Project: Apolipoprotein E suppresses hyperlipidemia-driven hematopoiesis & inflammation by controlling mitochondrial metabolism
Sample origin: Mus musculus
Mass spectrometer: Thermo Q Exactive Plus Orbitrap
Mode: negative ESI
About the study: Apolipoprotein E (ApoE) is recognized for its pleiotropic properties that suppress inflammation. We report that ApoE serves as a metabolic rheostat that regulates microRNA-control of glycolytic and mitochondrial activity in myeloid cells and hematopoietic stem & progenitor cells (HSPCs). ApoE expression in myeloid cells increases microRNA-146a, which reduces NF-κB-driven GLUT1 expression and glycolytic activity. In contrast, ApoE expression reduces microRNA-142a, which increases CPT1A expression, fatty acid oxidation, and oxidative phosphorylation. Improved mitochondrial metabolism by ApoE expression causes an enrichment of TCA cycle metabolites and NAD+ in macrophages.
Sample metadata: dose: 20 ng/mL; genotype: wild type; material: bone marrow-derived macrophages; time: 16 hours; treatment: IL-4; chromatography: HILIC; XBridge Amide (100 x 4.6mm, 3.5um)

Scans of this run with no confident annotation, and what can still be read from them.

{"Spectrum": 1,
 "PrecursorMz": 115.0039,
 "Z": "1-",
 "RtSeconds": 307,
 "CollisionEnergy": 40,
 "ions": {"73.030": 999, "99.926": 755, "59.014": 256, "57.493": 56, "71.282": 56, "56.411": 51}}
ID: Likely formula C4H4O4 ([M-H]-, ion C4H3O4-). Much of the strong signal is not assigned to this ion.

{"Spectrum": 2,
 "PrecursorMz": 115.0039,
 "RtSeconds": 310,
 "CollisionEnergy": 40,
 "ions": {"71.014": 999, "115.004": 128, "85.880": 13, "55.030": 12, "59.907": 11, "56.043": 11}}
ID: Likely formula C4H4O4 ([M-H]-, ion C4H3O4-). This scan alone may not settle the call. (p = 0.85).
Assigned peaks: 71.014 C3H3O2- (CO2 lost) | 115.004 C4H3O4- (precursor)
Ranked candidates for C4H4O4 [M-H]-: Fumaric acid, O=C(O)C=CC(=O)O, p=0.20 | 3-hydroxy-4-oxobut-2-enoic acid, O=CC(O)=CC(=O)O, p=0.05 | something else, p=0.75

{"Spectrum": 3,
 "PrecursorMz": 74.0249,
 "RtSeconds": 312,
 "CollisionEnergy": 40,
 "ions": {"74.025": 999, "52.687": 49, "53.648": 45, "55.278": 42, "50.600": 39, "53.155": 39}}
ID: Composition C2H4NO2-; not identified further. Possibly formed in the source.

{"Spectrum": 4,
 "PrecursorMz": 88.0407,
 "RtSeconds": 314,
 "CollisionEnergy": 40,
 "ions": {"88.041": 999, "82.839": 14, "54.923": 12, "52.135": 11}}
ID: Composition C3H6NO2-; not identified further. This scan alone may not settle the call.

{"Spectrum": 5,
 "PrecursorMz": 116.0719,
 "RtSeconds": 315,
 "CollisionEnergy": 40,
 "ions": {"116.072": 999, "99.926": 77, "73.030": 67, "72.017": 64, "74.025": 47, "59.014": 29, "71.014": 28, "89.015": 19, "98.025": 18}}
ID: Composition C5H10NO2-; not identified further.

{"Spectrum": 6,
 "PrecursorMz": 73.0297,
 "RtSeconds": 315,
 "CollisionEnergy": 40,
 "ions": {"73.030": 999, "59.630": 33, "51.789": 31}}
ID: Tentative composition C3H5O2-. This scan alone may not settle the call. The spectrum may be mixed.

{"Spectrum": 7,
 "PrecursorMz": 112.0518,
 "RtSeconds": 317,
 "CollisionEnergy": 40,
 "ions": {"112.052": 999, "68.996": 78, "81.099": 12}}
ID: Composition C4H6N3O-; not identified further. This scan alone may not settle the call.

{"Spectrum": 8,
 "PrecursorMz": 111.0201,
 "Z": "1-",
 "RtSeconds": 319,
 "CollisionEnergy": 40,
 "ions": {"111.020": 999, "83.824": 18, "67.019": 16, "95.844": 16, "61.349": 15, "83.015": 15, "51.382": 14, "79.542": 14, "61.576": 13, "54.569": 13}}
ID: Composition C4H3N2O2-; not identified further.
